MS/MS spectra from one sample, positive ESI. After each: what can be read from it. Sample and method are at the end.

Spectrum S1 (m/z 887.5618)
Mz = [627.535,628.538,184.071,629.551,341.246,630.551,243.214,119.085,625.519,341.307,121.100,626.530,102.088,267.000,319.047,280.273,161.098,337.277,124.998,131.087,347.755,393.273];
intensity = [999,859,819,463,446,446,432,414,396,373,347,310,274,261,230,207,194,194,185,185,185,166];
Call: Not annotated. RT 618 s.

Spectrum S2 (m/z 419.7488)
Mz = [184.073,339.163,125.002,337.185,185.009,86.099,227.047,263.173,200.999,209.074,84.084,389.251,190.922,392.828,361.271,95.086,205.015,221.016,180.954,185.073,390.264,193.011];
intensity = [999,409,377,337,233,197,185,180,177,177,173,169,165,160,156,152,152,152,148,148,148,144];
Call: Not annotated. RT 625 s.

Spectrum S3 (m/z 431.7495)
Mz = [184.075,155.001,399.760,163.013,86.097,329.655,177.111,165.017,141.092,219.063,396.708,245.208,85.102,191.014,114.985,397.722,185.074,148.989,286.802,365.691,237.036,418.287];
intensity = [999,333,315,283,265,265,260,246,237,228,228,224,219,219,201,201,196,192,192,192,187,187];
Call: Not annotated. RT 629 s.

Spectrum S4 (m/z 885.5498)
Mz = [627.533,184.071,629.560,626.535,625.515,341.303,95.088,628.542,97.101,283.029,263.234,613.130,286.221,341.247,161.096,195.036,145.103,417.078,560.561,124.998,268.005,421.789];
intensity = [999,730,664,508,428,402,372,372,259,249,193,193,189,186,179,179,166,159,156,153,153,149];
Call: No confident match or formula. RT 631 s.

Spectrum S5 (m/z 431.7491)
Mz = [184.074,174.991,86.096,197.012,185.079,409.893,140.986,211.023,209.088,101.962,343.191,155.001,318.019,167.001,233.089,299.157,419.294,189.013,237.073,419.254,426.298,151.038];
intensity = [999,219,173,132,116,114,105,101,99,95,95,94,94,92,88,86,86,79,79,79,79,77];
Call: Unknown. RT 638 s.

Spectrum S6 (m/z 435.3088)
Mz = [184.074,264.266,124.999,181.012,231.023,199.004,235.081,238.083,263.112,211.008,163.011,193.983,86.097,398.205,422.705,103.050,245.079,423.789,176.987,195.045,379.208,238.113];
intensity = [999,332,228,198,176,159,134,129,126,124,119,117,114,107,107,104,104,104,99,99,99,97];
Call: No annotation. RT 638 s.

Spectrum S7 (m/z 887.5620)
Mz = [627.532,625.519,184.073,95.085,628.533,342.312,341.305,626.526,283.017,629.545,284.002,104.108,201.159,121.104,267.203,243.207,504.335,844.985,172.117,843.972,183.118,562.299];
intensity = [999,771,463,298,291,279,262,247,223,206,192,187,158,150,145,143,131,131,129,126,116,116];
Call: Unassigned. RT 639 s.

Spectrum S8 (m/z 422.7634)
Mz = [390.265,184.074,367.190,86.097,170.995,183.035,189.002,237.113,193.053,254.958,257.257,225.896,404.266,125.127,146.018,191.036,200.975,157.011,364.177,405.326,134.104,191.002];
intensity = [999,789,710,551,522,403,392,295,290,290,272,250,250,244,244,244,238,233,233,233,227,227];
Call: No confident match or formula. RT 640 s.

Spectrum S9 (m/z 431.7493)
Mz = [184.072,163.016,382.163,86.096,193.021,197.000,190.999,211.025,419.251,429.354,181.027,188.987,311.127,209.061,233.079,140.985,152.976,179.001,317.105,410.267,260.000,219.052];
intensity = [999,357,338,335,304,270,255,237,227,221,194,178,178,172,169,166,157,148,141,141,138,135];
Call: No confident match or formula. RT 641 s.

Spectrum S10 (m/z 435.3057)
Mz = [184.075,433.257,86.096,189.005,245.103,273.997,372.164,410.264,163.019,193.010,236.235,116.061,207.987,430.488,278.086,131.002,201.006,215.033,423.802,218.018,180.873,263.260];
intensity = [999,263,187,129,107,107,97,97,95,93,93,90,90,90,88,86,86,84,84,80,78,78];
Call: Unassigned. RT 641 s.

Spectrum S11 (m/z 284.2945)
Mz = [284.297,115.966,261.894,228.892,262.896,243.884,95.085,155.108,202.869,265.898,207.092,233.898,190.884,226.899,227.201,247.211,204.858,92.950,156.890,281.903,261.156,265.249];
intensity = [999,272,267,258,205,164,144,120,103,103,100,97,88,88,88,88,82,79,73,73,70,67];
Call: Ion formula probably C18H38NO+. Some main peaks are unassigned, so the spectrum may be mixed. RT 645 s.

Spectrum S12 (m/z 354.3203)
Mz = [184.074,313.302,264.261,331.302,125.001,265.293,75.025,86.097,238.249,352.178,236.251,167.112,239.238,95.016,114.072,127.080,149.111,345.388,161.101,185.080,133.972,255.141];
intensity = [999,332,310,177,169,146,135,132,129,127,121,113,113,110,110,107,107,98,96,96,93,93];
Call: No annotation. RT 647 s.

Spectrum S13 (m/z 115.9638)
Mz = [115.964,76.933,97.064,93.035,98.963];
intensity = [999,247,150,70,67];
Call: Reads as inorganic or metal-containing ion. A better scan would help confirm this. Confidence 0.78. RT 649 s.

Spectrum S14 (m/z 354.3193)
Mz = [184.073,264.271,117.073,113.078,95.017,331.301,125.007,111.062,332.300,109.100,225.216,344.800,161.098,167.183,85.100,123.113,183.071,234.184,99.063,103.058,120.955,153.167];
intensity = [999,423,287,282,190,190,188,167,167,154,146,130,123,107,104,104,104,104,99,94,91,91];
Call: Not annotated. RT 649 s.

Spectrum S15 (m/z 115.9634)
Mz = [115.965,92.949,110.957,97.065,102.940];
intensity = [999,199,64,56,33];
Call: Reads as inorganic or metal-containing ion. Confidence 0.65. RT 650 s.

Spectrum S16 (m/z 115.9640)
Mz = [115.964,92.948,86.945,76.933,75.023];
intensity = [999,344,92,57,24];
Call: Reads as inorganic or metal-containing ion. Confidence 0.65. RT 651 s.

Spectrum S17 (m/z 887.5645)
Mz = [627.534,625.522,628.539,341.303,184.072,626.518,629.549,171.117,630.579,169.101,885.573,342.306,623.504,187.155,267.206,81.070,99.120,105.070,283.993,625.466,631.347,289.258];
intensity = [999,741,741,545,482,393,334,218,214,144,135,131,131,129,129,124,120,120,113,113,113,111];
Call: No confident match or formula. RT 653 s.

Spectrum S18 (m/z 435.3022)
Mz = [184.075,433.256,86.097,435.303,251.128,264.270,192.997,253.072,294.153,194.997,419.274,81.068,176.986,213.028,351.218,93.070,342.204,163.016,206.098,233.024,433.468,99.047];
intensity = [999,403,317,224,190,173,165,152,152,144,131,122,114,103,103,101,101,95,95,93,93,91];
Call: No confident match or formula. RT 653 s.

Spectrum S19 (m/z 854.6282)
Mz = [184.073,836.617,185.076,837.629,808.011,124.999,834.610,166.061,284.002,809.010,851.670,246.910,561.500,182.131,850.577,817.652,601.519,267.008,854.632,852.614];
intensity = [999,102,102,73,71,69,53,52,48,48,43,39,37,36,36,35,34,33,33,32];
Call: Tentatively the lipid PC 40:4;O (C48H88NO9P, [M+H]+). Confidence 0.57. RT 654 s.
Fragment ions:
  854.632 C48H89NO9P+ (precursor)
  836.617 C48H87NO8P+ loss of H2O

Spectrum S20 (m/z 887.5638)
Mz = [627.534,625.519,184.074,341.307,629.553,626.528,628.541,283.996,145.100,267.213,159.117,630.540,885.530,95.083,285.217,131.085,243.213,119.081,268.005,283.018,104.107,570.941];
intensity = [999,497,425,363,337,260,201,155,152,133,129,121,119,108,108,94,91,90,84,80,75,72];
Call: Unknown. RT 656 s.

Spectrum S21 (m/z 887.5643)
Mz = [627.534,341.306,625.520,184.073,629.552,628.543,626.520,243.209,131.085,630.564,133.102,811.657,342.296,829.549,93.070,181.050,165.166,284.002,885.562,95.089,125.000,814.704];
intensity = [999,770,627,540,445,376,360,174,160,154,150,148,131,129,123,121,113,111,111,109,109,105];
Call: Unassigned. RT 657 s.

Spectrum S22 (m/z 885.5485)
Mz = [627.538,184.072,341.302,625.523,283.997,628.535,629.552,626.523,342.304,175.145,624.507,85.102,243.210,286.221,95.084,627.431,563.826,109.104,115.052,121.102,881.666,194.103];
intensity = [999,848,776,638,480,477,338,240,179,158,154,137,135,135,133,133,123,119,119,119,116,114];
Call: No confident match or formula. RT 664 s.

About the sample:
Species: Homo sapiens
Acquired on: maXis 4G
Preparation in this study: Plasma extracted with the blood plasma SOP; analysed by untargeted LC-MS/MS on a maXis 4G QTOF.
Clinical group: healthy
Material: blood plasma
Dataset: Nobel twin study blood plasma
Tags: blood, serum, twins, NAFLD, Cirrhosis
